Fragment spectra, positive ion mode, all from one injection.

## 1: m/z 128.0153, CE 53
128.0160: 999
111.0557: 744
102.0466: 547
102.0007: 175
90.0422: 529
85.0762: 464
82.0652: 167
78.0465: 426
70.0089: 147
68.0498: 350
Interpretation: No confident formula. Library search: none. The spectrum may be mixed. Retention 127 s.

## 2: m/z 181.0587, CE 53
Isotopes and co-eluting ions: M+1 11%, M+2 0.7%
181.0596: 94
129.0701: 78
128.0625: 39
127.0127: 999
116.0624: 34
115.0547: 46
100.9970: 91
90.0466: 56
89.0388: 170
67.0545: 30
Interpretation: The ion is C11H12Cl+. What was isolated is the M+2 isotope of that ion. Retention 129 s.

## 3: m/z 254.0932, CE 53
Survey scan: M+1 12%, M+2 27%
254.0947: 954 <C13H17ClNO2+ precursor>
205.0417: 216 <C12H10ClO+>
177.0471: 324 <C11H10Cl+>
163.0312: 206 <C10H8Cl+>
152.0266: 199 <C8H7ClN+>
142.0782: 646 <C11H10+•>
141.0702: 999 <C11H9+>
128.0624: 418 <C10H8+•>
125.0156: 499 <C7H6Cl+>
115.0545: 523 <C9H7+>
Interpretation: C13H17ClNO2+; most likely C13H16ClNO2 as [M+H]+. No structure assigned. Retention 129 s.
Chance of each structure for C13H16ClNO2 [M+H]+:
  4-Hydroxyketamine, CNC1(c2ccccc2Cl)CC(O)CCC1=O (0.13)
  Cyclohexanone, 2-(2-chlorophenyl)-6-hydroxy-2-(methylamino), CNC1(c2ccccc2Cl)CCCC(O)C1=O (0.12)
  CNC1(c2ccccc2Cl)CCC(O)CC1=O (0.09)
  something else (0.66)

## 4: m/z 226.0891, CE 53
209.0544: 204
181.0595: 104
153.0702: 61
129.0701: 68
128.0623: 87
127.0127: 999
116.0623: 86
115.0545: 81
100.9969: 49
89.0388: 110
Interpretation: No confident formula. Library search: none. The spectrum may be mixed. Retention 129 s.

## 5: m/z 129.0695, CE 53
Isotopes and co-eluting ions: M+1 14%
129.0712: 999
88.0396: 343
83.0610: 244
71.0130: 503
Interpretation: Tentative composition C10H9+. A better scan would help confirm this. Retention 130 s.

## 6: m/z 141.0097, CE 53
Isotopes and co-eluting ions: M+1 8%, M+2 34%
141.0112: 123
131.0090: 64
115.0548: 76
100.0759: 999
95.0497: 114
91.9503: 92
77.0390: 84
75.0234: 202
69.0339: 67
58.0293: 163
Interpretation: Tentative composition C7H6ClO+. This spectrum alone may not be enough to confirm it. Much of the strong signal is not assigned to this ion. Retention 130 s.

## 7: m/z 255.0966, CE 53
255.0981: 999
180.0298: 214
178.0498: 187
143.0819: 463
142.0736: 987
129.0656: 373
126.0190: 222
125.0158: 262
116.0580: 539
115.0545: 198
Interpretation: Tentative composition C13H17ClNO2+. What was isolated is the M+1 isotope of that ion. Retention 130 s.

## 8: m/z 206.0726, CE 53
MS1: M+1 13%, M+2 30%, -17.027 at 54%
206.0736: 999 <C12H13ClN+ precursor>
154.0779: 330 <C12H10+•>
153.0703: 792
152.0625: 642
143.0734: 399 <C10H9N+•>
140.0267: 103 <C7H7ClN+>
138.0109: 156 <C7H5ClN+>
130.0403: 101
125.0157: 182 <C7H6Cl+>
115.0544: 109 <C9H7+>
Interpretation: The ion is C12H13ClN+. Another ion of the same compound would help confirm this. Retention 132 s.

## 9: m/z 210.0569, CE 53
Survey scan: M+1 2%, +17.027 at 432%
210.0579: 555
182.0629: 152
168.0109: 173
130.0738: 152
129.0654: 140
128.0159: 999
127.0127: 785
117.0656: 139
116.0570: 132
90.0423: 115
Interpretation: Likely iron adduct ion: FeC9H16NO+. Retention 132 s.

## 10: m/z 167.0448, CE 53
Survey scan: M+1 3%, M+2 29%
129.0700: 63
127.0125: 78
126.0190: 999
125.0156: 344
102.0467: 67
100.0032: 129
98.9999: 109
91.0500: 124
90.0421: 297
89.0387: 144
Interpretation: The ion is C9H9ClN+. What was isolated is the M+1 isotope of that ion. Retention 133 s.

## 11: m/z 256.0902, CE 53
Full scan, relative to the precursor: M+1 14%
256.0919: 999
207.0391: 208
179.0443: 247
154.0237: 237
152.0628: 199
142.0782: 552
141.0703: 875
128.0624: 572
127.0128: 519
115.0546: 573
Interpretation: Tentative composition C13H17ClNO2+. What was isolated is the M+2 isotope of that ion. Retention 133 s.

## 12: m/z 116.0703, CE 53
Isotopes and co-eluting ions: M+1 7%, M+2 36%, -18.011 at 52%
116.0709: 181 <C5H10NO2+ precursor>
88.0395: 136 <C3H6NO2+>
74.9815: 41
71.0130: 237 <C3H3O2+>
70.0654: 999 <C4H8N+>
Interpretation: C5H10NO2+; most likely C5H9NO2 as [M+H]+. No structure assigned. Retention 133 s.
Chance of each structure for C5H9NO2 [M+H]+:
  Proline, O=C(O)C1CCCN1 (0.41)
  something else (0.59)

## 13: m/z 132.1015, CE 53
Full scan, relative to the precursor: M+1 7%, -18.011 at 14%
101.4871: 127
98.3943: 121
86.0967: 999 <C5H12N+>
56.8250: 118
50.3560: 102
Interpretation: C6H14NO2+; most likely C6H13NO2 as [M+H]+. No structure assigned. Class: Carboxylic acids and derivatives. A better scan would help confirm this. Retention 133 s.
Chance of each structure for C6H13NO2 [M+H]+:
  Isoleucine, CCC(C)C(N)C(=O)O (0.27)
  Norleucine, CCCCC(N)C(=O)O (0.05)
  something else (0.68)

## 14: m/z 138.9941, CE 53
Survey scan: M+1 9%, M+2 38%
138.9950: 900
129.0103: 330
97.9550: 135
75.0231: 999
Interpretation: C7H4ClO+; most likely C7H5ClO2 as [M+H-H2O]+. No structure assigned. A better scan would help confirm this. Retention 133 s.
Chance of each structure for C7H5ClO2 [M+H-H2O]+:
  2-Chlorobenzoic acid, O=C(O)c1ccccc1Cl (0.35)
  4-Chlorobenzoic acid, O=C(O)c1ccc(Cl)cc1 (0.11)
  something else (0.54)

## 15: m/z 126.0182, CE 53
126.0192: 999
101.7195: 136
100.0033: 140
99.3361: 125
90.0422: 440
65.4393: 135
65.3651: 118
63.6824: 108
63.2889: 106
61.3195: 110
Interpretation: Tentative composition C7H6Cl+. What was isolated is the M+1 isotope of that ion. Retention 136 s.

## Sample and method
Sample origin: Rattus norvegicus
Acquired on: Thermo Q Exactive Orbitrap
Health: control (group housed)
Time: 3 weeks treatment
Treatment: fluoxetine
Dose: 15 mg/kg/day
Material: serum
This injection: group: Control
Study: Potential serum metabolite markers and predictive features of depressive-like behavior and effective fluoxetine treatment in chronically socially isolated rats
